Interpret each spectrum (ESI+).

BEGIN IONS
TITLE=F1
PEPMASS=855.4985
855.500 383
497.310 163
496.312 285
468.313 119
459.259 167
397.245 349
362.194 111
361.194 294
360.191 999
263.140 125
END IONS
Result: Tentative composition C43H67N8O10+. Confidence 0.72. Retention 4.1 min.
Chance of each structure for C43H66N8O10 [M+H]+: 0.15 CC(C)C(NC(=O)C(NC(=O)C1CCCN1C(=O)C(N)C(C)O)C(C)C)C(=O)NC(C(=O)N1CCCC1C(=O)N1CCCC1C(=O)NC(Cc1ccccc1)C(=O)O)C(C)C | 0.85 something else
Peak formulas, by exact mass: 263.140 C14H19N2O3+ | 855.500 C43H67N8O10+ (precursor)

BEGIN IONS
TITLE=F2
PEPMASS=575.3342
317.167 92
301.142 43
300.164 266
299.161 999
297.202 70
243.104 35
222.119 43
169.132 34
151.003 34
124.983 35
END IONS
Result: Tentative composition C34H48NaO6+. Confidence 0.56. Retention 6.8 min.
Peak formulas, by exact mass: 297.202 C15H30NaO4+

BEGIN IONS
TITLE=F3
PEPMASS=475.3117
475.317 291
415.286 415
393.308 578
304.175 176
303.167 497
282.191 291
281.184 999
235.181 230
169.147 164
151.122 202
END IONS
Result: Not annotated. Retention 8.0 min.

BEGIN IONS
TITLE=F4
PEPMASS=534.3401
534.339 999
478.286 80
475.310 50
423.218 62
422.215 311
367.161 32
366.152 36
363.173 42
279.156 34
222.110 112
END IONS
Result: Tentative composition C28H49NNaO7+. Confidence 0.51. Retention 8.5 min.
Peak formulas, by exact mass: 366.152 C16H25NNaO7+ | 422.215 C20H33NNaO7+ | 534.339 C28H49NNaO7+ (precursor)

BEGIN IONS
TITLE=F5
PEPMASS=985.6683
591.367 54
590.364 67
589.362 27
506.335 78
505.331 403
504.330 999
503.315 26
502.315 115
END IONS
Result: Tentative composition C54H94N2NaO12+. Confidence 0.65. Retention 8.8 min.

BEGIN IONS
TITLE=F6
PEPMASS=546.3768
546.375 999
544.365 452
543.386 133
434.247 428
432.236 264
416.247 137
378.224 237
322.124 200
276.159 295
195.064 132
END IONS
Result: No annotation. Retention 9.1 min.

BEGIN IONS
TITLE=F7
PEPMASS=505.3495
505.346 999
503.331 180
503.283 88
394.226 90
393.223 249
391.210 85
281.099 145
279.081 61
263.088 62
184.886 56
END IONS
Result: No confident match or formula. Retention 9.6 min.

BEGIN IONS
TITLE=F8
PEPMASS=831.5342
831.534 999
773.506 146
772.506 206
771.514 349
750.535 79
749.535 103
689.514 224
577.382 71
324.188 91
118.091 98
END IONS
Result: Mass differences fit C2H4O2 to 771.514. Retention 9.7 min.

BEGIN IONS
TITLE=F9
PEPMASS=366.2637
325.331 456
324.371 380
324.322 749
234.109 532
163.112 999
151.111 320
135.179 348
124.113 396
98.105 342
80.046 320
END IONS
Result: Tentative composition C21H36NO4+. Some main peaks are unassigned, so the spectrum may be mixed. Retention 9.8 min.

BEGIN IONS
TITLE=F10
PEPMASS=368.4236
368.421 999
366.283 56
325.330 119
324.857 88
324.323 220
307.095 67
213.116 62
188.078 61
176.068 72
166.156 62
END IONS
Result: Tentative composition C25H54N+. A better scan would help confirm this. Retention 11.6 min.

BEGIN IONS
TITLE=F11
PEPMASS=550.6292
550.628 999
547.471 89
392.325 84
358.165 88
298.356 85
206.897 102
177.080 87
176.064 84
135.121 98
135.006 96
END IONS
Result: Tentative composition C38H80N+. A better scan would help confirm this. Retention 11.7 min.

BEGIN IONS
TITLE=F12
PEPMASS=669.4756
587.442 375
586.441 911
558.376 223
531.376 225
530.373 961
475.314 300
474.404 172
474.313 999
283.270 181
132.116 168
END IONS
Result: Unknown. Retention 11.9 min.

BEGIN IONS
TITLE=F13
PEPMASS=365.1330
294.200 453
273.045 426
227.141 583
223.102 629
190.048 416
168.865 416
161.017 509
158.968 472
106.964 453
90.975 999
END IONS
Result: Tentative composition C20H22NaO5+. A better scan would help confirm this. Some main peaks are unassigned, so the spectrum may be mixed. Retention 12.1 min.

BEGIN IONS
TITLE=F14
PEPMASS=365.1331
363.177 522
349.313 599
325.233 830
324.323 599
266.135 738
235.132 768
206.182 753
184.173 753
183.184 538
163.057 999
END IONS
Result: Tentative composition C20H22NaO5+. A better scan would help confirm this. Some main peaks are unassigned, so the spectrum may be mixed. Retention 12.1 min.

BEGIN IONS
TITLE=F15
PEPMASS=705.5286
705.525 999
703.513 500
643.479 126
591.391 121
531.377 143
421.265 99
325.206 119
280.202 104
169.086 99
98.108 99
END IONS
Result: No annotation. Retention 12.6 min.

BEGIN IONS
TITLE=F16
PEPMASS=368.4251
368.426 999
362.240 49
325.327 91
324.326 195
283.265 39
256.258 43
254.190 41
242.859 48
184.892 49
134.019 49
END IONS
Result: Tentative composition C25H54N+. A better scan would help confirm this. Retention 12.6 min.

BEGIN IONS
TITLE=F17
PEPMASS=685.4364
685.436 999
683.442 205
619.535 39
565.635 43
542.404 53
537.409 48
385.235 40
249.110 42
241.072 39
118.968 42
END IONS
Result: Tentative composition C42H63NaO4P+. This ion alone may not settle the call. Retention 13.0 min.

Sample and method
Study organism: Homo sapiens
MS platform: maXis
Preparation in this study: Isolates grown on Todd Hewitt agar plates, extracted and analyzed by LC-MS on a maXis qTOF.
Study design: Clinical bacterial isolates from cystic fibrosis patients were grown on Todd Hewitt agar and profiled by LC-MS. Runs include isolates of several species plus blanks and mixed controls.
Medium: Todd Hewitt agar
Material: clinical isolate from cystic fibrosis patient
Study: CF Strains Todd Hewitt Agar
